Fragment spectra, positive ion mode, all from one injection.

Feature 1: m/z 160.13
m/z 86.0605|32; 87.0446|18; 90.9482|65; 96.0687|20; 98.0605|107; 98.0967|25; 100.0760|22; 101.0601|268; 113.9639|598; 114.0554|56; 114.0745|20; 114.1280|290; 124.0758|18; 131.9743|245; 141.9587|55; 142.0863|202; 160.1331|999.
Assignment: No confident match or formula. Eluted at 48 s.

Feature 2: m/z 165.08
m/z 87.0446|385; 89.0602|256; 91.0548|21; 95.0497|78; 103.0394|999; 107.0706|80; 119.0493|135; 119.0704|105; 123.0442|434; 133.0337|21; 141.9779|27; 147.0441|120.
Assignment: Low-mass fragments fit 123.0442 C7H7O2+, 95.0497 C6H7O+. Eluted at 48 s.

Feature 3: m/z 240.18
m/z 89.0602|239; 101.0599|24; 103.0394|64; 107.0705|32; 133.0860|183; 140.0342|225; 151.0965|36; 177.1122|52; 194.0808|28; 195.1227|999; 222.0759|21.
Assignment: No annotation. Eluted at 50 s.

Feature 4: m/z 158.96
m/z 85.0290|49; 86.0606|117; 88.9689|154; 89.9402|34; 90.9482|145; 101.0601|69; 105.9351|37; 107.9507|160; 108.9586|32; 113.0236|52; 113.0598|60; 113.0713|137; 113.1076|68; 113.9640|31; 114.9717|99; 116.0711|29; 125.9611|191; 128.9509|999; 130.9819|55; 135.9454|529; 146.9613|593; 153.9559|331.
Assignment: Reads as inorganic or metal-containing ion. (p = 0.80). Eluted at 52 s.

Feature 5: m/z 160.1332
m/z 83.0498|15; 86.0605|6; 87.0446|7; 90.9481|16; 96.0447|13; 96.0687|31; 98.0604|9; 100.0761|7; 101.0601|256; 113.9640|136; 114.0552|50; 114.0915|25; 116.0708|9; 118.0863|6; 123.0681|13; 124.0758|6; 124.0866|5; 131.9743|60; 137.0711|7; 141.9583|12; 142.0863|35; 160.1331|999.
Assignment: Low-mass fragments fit 114.0915 C6H12NO+, 101.0601 C5H9O2+. Eluted at 42 s.

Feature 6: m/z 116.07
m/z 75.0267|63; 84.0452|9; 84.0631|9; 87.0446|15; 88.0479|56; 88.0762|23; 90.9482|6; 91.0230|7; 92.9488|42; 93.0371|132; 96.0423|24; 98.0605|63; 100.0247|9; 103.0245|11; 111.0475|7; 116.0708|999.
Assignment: Low-mass fragments fit 98.0605 C5H8NO+, 88.0762 C4H10NO+, 87.0446 C4H7O2+, 84.0452 C4H6NO+. Eluted at 51 s.

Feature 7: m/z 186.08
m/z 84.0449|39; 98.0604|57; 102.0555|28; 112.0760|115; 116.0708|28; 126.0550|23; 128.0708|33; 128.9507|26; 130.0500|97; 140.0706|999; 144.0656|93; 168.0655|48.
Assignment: Unknown. Eluted at 49 s.

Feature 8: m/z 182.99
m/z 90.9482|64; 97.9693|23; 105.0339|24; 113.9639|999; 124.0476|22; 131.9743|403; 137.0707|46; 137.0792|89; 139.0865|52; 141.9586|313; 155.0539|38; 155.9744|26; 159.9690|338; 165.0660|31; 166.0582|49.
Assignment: Reads as inorganic or metal-containing ion. (p = 0.80). Eluted at 53 s.

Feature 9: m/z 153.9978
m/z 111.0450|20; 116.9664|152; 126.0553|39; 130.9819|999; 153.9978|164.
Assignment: Reads as inorganic or metal-containing ion. (p = 0.80). Eluted at 50 s.

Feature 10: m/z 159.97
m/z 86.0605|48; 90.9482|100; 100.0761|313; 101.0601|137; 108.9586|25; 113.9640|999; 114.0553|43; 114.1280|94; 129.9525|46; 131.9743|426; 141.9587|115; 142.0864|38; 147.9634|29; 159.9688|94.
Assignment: Reads as inorganic or metal-containing ion. (p = 0.80). Eluted at 56 s.

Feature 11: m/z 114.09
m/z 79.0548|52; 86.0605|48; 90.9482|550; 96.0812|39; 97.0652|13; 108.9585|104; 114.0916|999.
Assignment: Low-mass fragments fit 96.0812 C6H10N+, 86.0605 C4H8NO+. Eluted at 54 s.

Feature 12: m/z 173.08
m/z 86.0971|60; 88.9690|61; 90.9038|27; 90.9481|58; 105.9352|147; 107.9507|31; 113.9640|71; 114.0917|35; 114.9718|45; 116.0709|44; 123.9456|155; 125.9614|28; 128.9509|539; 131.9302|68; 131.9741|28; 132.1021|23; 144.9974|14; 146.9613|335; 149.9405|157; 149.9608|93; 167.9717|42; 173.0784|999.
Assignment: Reads as inorganic or metal-containing ion. (p = 0.80). Eluted at 56 s.

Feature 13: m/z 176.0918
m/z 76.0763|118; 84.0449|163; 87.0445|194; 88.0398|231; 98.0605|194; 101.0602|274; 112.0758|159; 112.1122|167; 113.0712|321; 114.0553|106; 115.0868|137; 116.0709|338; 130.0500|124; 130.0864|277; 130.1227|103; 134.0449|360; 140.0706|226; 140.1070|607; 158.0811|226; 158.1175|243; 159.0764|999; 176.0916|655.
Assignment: Low-mass fragments fit 130.0864 C6H12NO2+, 130.0500 C5H8NO3+, 116.0709 C5H10NO2+, 115.0868 C5H11N2O+, 114.0553 C5H8NO2+, 113.0712 C5H9N2O+, 112.0758 C6H10NO+, 101.0602 C5H9O2+, 98.0605 C5H8NO+, 88.0398 C3H6NO2+, 87.0445 C4H7O2+, 84.0449 C4H6NO+, 76.0763 C3H10NO+. Eluted at 42 s.

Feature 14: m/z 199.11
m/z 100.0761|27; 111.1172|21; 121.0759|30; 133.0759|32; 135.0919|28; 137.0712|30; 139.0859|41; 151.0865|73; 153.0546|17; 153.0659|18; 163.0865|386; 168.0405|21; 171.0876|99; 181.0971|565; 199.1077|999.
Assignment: Low-mass fragments fit 137.0712 C7H9N2O+, 135.0919 C8H11N2+. Eluted at 49 s.

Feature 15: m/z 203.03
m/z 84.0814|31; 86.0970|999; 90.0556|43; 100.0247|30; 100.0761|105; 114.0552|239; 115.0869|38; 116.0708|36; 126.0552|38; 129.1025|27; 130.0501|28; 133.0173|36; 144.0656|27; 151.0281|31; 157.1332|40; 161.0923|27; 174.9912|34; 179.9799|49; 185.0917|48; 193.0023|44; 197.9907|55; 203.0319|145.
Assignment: Not annotated. Eluted at 44 s.

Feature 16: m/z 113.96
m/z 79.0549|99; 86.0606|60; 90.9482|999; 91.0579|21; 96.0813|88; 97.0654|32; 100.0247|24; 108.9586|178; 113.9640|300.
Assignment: Unassigned. Eluted at 49 s.

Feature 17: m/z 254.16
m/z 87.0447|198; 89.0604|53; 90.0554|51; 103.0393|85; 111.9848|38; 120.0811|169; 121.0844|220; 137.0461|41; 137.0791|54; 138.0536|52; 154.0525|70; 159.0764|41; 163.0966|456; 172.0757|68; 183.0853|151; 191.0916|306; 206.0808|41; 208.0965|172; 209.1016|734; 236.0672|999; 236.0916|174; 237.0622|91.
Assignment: Low-mass fragments fit 90.0554 C3H8NO2+, 89.0604 C4H9O2+. Eluted at 52 s.

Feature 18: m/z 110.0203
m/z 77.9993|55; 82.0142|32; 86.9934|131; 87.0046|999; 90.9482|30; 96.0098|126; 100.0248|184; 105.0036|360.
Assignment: Reads as magnesium adduct ion (MgC2H4N3O+). (p = 0.92). Eluted at 51 s.

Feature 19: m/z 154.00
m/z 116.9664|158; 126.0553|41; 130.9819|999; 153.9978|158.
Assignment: Reads as inorganic or metal-containing ion. (p = 0.80). Eluted at 56 s.

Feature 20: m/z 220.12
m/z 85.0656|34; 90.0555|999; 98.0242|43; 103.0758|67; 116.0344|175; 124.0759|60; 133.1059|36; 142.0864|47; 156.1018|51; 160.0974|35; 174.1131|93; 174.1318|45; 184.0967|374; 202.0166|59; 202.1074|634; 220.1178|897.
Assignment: Low-mass fragments fit 174.1131 C8H16NO3+, 116.0344 C4H6NO3+, 103.0758 C5H11O2+, 90.0555 C3H8NO2+. Eluted at 54 s.

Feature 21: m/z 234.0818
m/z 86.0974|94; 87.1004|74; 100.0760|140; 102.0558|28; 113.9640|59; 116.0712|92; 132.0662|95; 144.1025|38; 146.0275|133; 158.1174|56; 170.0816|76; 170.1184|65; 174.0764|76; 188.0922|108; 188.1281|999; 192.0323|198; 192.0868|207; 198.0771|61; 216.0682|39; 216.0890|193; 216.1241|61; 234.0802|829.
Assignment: Low-mass fragments fit 170.1184 C9H16NO2+, 170.0816 C8H12NO3+, 132.0662 C5H10NO3+, 116.0712 C5H10NO2+. Eluted at 51 s.

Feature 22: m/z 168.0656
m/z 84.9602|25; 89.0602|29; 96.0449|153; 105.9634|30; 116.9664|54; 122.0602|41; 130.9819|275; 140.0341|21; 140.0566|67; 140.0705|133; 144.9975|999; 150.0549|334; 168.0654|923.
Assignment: Low-mass fragments fit 96.0449 C5H6NO+. Eluted at 42 s.

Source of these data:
Organism: Homo sapiens
Mass spectrometer: Q Exactive
Material: feces
Method: Q Exactive
Project: AMG SeedGrant
Tags: fecal, American gut, uk gut
Accession: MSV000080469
